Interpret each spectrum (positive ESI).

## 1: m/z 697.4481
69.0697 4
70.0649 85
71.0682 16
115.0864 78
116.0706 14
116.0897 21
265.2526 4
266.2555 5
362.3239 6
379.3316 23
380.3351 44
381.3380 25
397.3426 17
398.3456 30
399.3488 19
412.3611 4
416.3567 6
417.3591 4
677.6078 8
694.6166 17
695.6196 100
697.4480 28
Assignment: Small ions: 116.0706 C5H10NO2+, 115.0864 C5H11N2O+, 70.0649 C4H8N+. Possible markers: 70.0649 (proline immonium). Elutes at 19.5 min.

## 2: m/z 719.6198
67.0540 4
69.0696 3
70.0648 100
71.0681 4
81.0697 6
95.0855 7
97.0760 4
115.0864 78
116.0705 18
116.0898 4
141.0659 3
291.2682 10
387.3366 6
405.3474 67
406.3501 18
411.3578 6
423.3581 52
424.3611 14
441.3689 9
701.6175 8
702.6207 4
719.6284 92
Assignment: Small ions: 116.0705 C5H10NO2+, 115.0864 C5H11N2O+, 95.0855 C7H11+, 81.0697 C6H9+, 70.0648 C4H8N+. Possible markers: 70.0648 (proline immonium). Elutes at 19.3 min.

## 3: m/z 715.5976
69.0701 5 C5H9+
70.0649 100 C4H8N+
81.0696 9 C6H9+
95.0854 10 C7H11+
97.0760 6 C5H9N2+
115.0866 89 C5H11N2O+
116.0702 20 C5H10NO2+
137.0684 23 C5H10N2NaO+
291.2681 16 C20H35O+
387.3373 10 C25H43N2O+
405.3477 99 C25H45N2O2+
406.3307 12
411.3579 11
423.3581 66
441.3695 11
575.5053 7 C37H67O4+ loss of C5H13N2NaO
577.5214 10
601.5192 5
701.6183 17
715.5954 78 C42H80N2NaO5+ precursor
Assignment: [M+Na]+ of C42H80N2O5; a weak lead is CCCCCCCCCCC=CCCCCCCCCCCCC(=O)OC(CCCCCC)CCCCCC(=O)NC(CCCN)C(=O)O or something close to it. Likely class: Carboxylic acids and derivatives. Another ion of the same compound would help confirm this. Elutes at 18.5 min.

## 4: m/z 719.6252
69.0696 4 C5H9+
70.0648 100 C4H8N+
71.0680 4
81.0698 7 C6H9+
83.0851 5 C6H11+
95.0856 6 C7H11+
97.0760 4 C5H9N2+
115.0863 87 C5H11N2O+
116.0704 17 C5H10NO2+
116.0897 5
141.0659 4 C6H9N2O2+
291.2679 11 C20H35O+
387.3349 6
405.3467 66 C25H45N2O2+
406.3337 10 C25H44NO3+
406.3491 17
411.3565 7 C24H47N2O3+
423.3572 49 C25H47N2O3+
424.3605 15
441.3680 9 C25H49N2O4+
701.6161 9 C44H81N2O4+ loss of H2O
719.6268 98 C44H83N2O5+ precursor
Assignment: Ion formula probably C44H83N2O5+. This scan alone may not settle the call. Elutes at 17.8 min.
Structure candidates for C44H82N2O5 [M+H]+, most likely first: CCCCCCCCC=CC(CCCCCCCCC(=O)NC(CCCN)C(=O)O)OC(=O)CCCCCCCC=CCCCCCCCCC (7%); CCCCCCCCC=CCCCCCCCC(CC(=O)NC(CCCN)C(=O)O)OC(=O)CCCCCCCC=CCCCCCCCCC (in silico) (3%); something else (90%)

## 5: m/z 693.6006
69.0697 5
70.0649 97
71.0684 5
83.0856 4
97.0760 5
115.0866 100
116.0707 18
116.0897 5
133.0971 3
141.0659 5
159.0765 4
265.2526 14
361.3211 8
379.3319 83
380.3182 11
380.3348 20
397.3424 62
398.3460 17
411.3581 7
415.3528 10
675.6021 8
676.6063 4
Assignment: Small ions: 116.0707 C5H10NO2+, 115.0866 C5H11N2O+, 70.0649 C4H8N+. Possible markers: 70.0649 (proline immonium). Elutes at 18.6 min.

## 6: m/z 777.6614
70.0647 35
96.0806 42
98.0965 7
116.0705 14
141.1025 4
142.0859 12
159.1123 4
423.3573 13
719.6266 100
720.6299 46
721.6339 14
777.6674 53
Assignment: Small ions: 116.0705 C5H10NO2+, 98.0965 C6H12N+, 96.0806 C6H10N+, 70.0647 C4H8N+. Possible markers: 70.0647 (proline immonium). Elutes at 18.0 min.

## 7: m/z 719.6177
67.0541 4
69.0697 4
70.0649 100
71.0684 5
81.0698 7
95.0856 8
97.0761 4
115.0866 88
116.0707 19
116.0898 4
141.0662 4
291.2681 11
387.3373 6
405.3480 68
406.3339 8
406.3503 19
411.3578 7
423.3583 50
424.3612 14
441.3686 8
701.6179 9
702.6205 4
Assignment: Small ions: 116.0707 C5H10NO2+, 115.0866 C5H11N2O+, 95.0856 C7H11+, 81.0698 C6H9+, 70.0649 C4H8N+. Possible markers: 70.0649 (proline immonium). Elutes at 18.5 min.

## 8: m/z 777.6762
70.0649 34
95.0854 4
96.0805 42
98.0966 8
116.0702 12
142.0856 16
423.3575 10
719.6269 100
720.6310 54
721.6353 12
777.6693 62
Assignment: Small ions: 116.0702 C5H10NO2+, 98.0966 C6H12N+, 96.0805 C6H10N+, 70.0649 C4H8N+. Possible markers: 70.0649 (proline immonium). Elutes at 17.7 min.

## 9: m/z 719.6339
67.0541 5 C5H7+
69.0697 4 C5H9+
70.0648 100 C4H8N+
81.0697 6 C6H9+
95.0853 7 C7H11+
97.0761 4 C5H9N2+
109.1010 4 C8H13+
115.0864 88 C5H11N2O+
116.0706 18 C5H10NO2+
116.0902 5
291.2678 9 C20H35O+
387.3365 6 C25H43N2O+
405.3473 65 C25H45N2O2+
406.3337 9 C25H44NO3+
406.3499 18
411.3579 6 C24H47N2O3+
423.3578 51 C25H47N2O3+
424.3611 14
441.3690 8 C25H49N2O4+
701.6187 9 C44H81N2O4+ loss of H2O
702.6186 4
719.6282 99 C44H83N2O5+ precursor
Assignment: C44H83N2O5+; most likely C44H82N2O5 as [M+H]+. No structure assigned. Likely class: Carboxylic acids and derivatives. Elutes at 18.0 min.
Structure candidates for C44H82N2O5 [M+H]+, most likely first: CCCCCCCCC=CC(CCCCCCCCC(=O)NC(CCCN)C(=O)O)OC(=O)CCCCCCCC=CCCCCCCCCC (13%); CCCCCCCCC=CCCCCCCCC(CC(=O)NC(CCCN)C(=O)O)OC(=O)CCCCCCCC=CCCCCCCCCC (in silico) (6%); something else (81%)

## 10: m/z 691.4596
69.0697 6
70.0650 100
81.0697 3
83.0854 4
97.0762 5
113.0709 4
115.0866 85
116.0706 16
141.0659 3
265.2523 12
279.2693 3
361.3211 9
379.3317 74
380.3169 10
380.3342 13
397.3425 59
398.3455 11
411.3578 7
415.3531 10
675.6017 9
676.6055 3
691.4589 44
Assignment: Small ions: 116.0706 C5H10NO2+, 115.0866 C5H11N2O+, 70.0650 C4H8N+, 69.0697 C5H9+. Possible markers: 70.0650 (proline immonium). Elutes at 18.3 min.

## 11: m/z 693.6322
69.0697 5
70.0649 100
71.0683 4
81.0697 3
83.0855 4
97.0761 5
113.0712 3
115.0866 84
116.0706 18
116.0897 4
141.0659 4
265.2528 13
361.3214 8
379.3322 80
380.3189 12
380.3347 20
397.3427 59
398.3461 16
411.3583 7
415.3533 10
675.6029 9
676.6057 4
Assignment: Small ions: 116.0706 C5H10NO2+, 115.0866 C5H11N2O+, 70.0649 C4H8N+, 69.0697 C5H9+. Possible markers: 70.0649 (proline immonium). Elutes at 19.6 min.

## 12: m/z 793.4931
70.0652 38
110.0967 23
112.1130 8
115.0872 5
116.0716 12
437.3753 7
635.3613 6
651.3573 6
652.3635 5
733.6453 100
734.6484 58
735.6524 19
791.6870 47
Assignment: Small ions: 112.1130 C7H14N+, 110.0967 C7H12N+, 70.0652 C4H8N+. Possible markers: 70.0652 (proline immonium). Elutes at 18.4 min.

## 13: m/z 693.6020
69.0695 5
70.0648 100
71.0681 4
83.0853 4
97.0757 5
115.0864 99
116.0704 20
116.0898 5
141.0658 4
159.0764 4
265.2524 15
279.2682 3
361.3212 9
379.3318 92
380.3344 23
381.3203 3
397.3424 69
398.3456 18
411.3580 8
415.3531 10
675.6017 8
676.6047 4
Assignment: Small ions: 116.0704 C5H10NO2+, 115.0864 C5H11N2O+, 70.0648 C4H8N+, 69.0695 C5H9+. Possible markers: 70.0648 (proline immonium). Elutes at 19.3 min.

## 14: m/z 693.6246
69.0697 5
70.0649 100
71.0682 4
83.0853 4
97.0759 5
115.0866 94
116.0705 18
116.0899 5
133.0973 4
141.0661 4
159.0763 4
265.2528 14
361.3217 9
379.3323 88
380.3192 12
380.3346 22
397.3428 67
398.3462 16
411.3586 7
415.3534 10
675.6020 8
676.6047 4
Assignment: Small ions: 116.0705 C5H10NO2+, 115.0866 C5H11N2O+, 70.0649 C4H8N+. Possible markers: 70.0649 (proline immonium). Candidate ion formulas, none certain: C41H81N4O4+ (score 0.08, explains 79%). Elutes at 19.4 min.

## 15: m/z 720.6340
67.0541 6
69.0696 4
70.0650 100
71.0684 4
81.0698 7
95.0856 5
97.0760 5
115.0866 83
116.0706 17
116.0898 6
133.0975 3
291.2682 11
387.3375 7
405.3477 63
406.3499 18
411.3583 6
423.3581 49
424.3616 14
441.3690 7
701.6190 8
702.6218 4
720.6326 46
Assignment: Small ions: 116.0706 C5H10NO2+, 115.0866 C5H11N2O+, 97.0760 C5H9N2+, 95.0856 C7H11+, 81.0698 C6H9+, 70.0650 C4H8N+, 67.0541 C5H7+. Possible markers: 70.0650 (proline immonium). Elutes at 18.6 min.

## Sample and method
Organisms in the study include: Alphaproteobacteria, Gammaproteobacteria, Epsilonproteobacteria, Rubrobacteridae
Acquired on: maXis
Preparation in this study: Cultures (100 mL, mostly ASW/HD 1:10) grown 3-5 days; biomass extracted with acetone, reconstituted in acetonitrile; UPLC C18 column, positive ESI, Bruker maXis HD QToF, data-dependent MS/MS.
Method: C18 reversed phase, positive ESI, maXis QToF
Material: bacterial cells
Extract: acetone extract of biomass
Title: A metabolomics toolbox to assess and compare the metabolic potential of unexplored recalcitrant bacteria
Tags: recalcitrant bacteria, marine bacteria, soil bacteria, novel bacteria species
MassIVE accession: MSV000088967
